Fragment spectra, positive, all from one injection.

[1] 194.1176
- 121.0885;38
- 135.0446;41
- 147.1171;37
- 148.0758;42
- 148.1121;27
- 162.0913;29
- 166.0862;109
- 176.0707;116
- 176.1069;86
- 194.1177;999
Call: Neutral losses: H2O to 176.1069, C2H4 to 166.0862, C2H6O to 148.0758, C3H9N to 135.0446. C11H16NO2+; most likely C11H15NO2 as [M+H]+. No structure assigned. (p = 0.87). RT 1.6 min.

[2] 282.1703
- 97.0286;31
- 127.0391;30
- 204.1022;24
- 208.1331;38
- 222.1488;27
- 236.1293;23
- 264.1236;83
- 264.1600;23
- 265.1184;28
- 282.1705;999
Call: Neutral losses: H2O to 264.1600, C2H6O to 236.1293, C2H4O2 to 222.1488. Assigned ions: 264.1600 C15H22NO3+, 222.1488 C13H20NO2+, 208.1331 C12H18NO2+, 204.1022 C12H14NO2+, 127.0391 C6H7O3+, 97.0286 C5H5O2+. Ion formula C15H24NO4+; adduct and structure open. (p = 0.98). RT 0.7 min.

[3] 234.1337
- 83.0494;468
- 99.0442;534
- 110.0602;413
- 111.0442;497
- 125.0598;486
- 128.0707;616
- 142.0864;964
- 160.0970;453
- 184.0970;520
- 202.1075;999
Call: Neutral losses: CH4O to 202.1075. Fragment formulas: 202.1075 C9H16NO4+, 142.0864 C7H12NO2+, 128.0707 C6H10NO2+. Tentatively N-(4-hydroxy-2,5-dimethoxy-6-methyloxan-3-yl)acetamide, COC1OC(C)C(OC)C(O)C1NC(C)=O or a related isomer (C10H19NO5, [M+H]+). Likely class: Organooxygen compounds. (p = 0.51). RT 1.6 min.

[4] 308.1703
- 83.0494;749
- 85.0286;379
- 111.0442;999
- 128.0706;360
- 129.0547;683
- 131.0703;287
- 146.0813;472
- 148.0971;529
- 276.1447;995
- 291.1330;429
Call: Neutral losses: CH4O to 276.1447. By mass alone: 148.0971 C6H14NO3+, 146.0813 C6H12NO3+, 131.0703 C6H11O3+, 129.0547 C6H9O3+, 128.0706 C6H10NO2+, 85.0286 C4H5O2+, 83.0494 C5H7O+. Candidate ion formulas, none certain: C13H26NO7+, score 0.73. RT 1.2 min.

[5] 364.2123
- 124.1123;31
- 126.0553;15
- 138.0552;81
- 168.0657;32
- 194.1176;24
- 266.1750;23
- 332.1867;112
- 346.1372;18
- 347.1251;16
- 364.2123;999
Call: Neutral losses: CH4O to 332.1867. C20H30NO5+; most likely C20H29NO5 as [M+H]+. No structure assigned. (p = 0.84). RT 0.7 min.

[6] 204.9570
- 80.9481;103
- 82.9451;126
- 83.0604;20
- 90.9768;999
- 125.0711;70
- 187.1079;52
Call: Reads as inorganic or metal-containing ion. (p = 0.80). RT 0.6 min.

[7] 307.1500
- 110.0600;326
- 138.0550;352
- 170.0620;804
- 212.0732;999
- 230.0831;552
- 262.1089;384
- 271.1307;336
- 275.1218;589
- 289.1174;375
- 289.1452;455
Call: C12H23N2O7+; most likely C12H22N2O7 as [M+H]+. No structure assigned. This scan alone may not settle the call. (p = 0.84). RT 0.8 min.

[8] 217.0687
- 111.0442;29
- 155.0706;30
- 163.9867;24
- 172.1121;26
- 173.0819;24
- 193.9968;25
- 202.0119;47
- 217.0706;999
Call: Ion formula probably C7H14NaO6+. This scan alone may not settle the call. RT 0.7 min.

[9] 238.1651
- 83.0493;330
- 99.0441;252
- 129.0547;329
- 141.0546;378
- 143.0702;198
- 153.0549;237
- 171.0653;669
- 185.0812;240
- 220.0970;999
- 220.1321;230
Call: Ion formula probably C10H24NO5+. Another ion of the same compound would help confirm this. RT 1.3 min.

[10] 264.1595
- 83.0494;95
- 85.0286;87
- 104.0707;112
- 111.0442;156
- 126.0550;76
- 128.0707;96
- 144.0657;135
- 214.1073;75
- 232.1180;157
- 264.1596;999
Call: Ion formula C15H22NO3+; adduct and structure open. (p = 0.95). RT 1.3 min.

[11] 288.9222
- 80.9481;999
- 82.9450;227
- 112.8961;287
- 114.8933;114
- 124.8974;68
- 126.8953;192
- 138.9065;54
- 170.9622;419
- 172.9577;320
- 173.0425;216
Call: Reads as inorganic or metal-containing ion. This scan alone may not settle the call. (p = 0.78). RT 0.6 min.

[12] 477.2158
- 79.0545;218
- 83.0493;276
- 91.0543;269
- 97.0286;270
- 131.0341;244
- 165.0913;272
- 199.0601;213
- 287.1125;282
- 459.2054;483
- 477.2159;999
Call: Neutral losses: H2O to 459.2054. By mass alone: 165.0913 C10H13O2+, 131.0341 C5H7O4+, 97.0286 C5H5O2+, 91.0543 C7H7+, 83.0493 C5H7O+, 79.0545 C6H7+. Candidate ion formulas, none certain: C22H37O9S+, score 0.35. RT 0.9 min.

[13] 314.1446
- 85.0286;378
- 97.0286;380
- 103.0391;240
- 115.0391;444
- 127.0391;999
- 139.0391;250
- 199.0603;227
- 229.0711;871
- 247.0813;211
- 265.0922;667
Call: Assigned ions: 265.0922 C10H17O8+, 229.0711 C10H13O6+, 127.0391 C6H7O3+, 115.0391 C5H7O3+. Tentatively COC(=O)C1(OC)CC(O)C(O)C(C(O)C(O)CO)O1 or a related isomer (C11H20O9, [M+NH4]+). (p = 0.50). RT 1.1 min.
Structure candidates for C11H20O9 [M+NH4]+, most likely first: COC(=O)C1(OC)CC(O)C(O)C(C(O)C(O)CO)O1 (20%) | something else (80%)

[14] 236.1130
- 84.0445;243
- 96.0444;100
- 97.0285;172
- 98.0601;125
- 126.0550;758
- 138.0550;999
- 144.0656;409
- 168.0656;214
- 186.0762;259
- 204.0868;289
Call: Neutral losses: CH4O to 204.0868. [M+H]+ of C9H17NO6; probably Methyl 2-acetamido-2-deoxy-glucopyranoside, COC1OC(CO)C(O)C(O)C1NC(C)=O or a near isomer. (p = 0.78). RT 0.9 min.

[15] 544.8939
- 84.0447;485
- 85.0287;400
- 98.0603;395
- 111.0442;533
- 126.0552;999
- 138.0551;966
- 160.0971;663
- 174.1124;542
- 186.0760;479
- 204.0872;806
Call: Reads as inorganic or metal-containing ion. This scan alone may not settle the call. (p = 0.78). RT 0.7 min.

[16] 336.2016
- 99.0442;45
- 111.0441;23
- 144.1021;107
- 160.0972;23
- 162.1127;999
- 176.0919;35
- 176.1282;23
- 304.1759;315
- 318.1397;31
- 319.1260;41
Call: Neutral losses: CH4O to 304.1759. C15H30NO7+; most likely C15H29NO7 as [M+H]+. No structure assigned. (p = 0.71). RT 1.7 min.

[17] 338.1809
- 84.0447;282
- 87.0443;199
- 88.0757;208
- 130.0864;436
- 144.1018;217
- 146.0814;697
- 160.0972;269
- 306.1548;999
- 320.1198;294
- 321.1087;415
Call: Neutral losses: CH4O to 306.1548. Main product ions: 306.1548 C13H24NO7+, 160.0972 C7H14NO3+, 146.0814 C6H12NO3+, 144.1018 C7H14NO2+, 130.0864 C6H12NO2+, 84.0447 C4H6NO+. C14H28NO8+; most likely C14H27NO8 as [M+H]+. No structure assigned. (p = 0.84). RT 1.6 min.

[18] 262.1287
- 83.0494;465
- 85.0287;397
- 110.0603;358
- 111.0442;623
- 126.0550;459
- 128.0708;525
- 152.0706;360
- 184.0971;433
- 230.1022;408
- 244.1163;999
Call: Neutral losses: CH4O to 230.1022. C11H20NO6+; most likely C11H19NO6 as [M+H]+. No structure assigned. (p = 0.73). RT 1.1 min.

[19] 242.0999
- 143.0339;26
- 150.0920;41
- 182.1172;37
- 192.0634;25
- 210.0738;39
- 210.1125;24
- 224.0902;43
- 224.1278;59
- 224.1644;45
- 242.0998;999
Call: Neutral losses: H2O to 224.0902, CH4O to 210.0738. C9H17NNaO5+; most likely C9H17NO5 as [M+Na]+. No structure assigned. Likely class: Organooxygen compounds. Another ion of the same compound would help confirm this. (p = 0.93). RT 1.0 min.

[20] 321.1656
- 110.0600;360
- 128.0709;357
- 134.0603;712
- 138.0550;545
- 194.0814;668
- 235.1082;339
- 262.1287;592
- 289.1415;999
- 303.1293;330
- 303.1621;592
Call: C13H25N2O7+; most likely C13H24N2O7 as [M+H]+. No structure assigned. (p = 0.92). RT 0.8 min.

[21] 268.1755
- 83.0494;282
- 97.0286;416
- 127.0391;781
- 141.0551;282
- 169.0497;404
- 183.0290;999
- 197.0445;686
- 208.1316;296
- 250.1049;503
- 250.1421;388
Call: Ion formula probably C11H26NO6+. This spectrum alone may not be enough to confirm it. RT 1.2 min.

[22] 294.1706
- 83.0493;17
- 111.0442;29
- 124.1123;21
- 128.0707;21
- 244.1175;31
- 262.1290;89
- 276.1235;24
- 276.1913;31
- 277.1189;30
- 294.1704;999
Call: Ion formula C16H24NO4+; adduct and structure open. This scan alone may not settle the call. (p = 0.97). RT 0.7 min.

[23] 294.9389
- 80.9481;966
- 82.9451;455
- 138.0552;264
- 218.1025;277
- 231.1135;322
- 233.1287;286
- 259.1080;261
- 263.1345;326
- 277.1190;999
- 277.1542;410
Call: Reads as inorganic or metal-containing ion. This scan alone may not settle the call. (p = 0.78). RT 0.6 min.

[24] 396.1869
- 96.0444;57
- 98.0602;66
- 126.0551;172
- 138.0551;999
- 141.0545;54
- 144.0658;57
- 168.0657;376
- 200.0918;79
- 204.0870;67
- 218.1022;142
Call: Fragment formulas: 168.0657 C8H10NO3+, 138.0551 C7H8NO2+. Tentatively COC1OC(C)C(OC2OC(CO)C(O)C(OC)C2NC(C)=O)C(O)C1O or a related isomer (C16H29NO10, [M+H]+). Likely class: Organooxygen compounds. (p = 0.51). RT 1.7 min.

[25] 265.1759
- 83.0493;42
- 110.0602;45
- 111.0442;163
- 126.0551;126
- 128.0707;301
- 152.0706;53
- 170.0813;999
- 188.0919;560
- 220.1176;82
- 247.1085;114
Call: Fragments: 188.0919 C8H14NO4+, 170.0813 C8H12NO3+, 128.0707 C6H10NO2+, 111.0442 C6H7O2+. C11H25N2O5+; most likely C11H21NO5 as [M+NH4]+. No structure assigned. (p = 0.84). RT 1.5 min.

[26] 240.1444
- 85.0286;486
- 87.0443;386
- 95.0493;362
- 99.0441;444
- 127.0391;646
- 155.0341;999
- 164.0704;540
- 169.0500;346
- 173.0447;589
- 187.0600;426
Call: Ion formula probably C9H22NO6+. This spectrum alone may not be enough to confirm it. (p = 0.72). RT 0.8 min.
Structure candidates for C9H18O6 [M+NH4]+, most likely first: 2-(hydroxymethyl)-6-propan-2-yloxyoxane-3,4,5-triol, CC(C)OC1OC(CO)C(O)C(O)C1O (24%) | 2-(hydroxymethyl)-6-propoxyoxane-3,4,5-triol, CCCOC1OC(CO)C(O)C(O)C1O (14%) | something else (62%)

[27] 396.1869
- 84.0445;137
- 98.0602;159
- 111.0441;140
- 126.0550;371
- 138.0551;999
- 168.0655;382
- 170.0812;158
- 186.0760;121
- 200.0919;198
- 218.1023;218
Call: Main product ions: 168.0655 C8H10NO3+, 138.0551 C7H8NO2+. Tentatively COC1OC(C)C(OC2OC(CO)C(O)C(OC)C2NC(C)=O)C(O)C1O or a related isomer (C16H29NO10, [M+H]+). (p = 0.50). RT 1.2 min.

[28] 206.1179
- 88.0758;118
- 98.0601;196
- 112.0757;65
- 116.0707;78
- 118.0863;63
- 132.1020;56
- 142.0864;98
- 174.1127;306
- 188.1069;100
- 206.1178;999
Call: Neutral losses: H2O to 188.1069. Ion formula probably C12H16NO2+. (p = 0.81). RT 0.7 min.

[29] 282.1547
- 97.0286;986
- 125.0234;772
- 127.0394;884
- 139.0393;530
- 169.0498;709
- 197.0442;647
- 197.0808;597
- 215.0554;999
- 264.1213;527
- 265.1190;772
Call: Ion formula probably C11H24NO7+. (p = 0.76). RT 1.2 min.

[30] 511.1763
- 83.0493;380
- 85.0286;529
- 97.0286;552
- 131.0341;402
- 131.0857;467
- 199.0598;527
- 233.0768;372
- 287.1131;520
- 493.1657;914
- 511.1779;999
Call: Neutral losses: H2O to 493.1657. By mass alone: 131.0857 C10H11+, 131.0341 C5H7O4+, 97.0286 C5H5O2+, 85.0286 C4H5O2+, 83.0493 C5H7O+. Candidate ion formulas, none certain: C19H31N2O14+, score 0.44. RT 1.4 min.

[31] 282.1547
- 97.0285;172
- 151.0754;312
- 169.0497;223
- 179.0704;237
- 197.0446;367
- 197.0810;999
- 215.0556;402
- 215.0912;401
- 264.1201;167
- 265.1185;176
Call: Ion formula probably C11H24NO7+. (p = 0.76). RT 1.6 min.

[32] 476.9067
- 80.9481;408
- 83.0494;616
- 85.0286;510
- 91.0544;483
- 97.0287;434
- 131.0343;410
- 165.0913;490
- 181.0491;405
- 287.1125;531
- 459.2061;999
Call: Reads as inorganic or metal-containing ion. This scan alone may not settle the call. (p = 0.78). RT 0.7 min.

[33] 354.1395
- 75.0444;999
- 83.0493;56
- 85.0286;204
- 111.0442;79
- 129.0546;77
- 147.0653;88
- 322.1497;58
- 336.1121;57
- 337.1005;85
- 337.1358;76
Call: C13H24NO10+; most likely C13H20O10 as [M+NH4]+. No structure assigned. (p = 0.88). RT 1.7 min.

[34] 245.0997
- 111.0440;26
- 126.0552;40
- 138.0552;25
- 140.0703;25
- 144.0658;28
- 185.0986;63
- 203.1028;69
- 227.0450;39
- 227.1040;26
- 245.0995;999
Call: Ion formula probably C9H18NaO6+. This spectrum alone may not be enough to confirm it. RT 1.0 min.

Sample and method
Source given for the study: Ocean Environmental Samples
Instrument: Q Exactive
Method: Q Exactive
Study: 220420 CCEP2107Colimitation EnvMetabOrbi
Tags: Ocean
MassIVE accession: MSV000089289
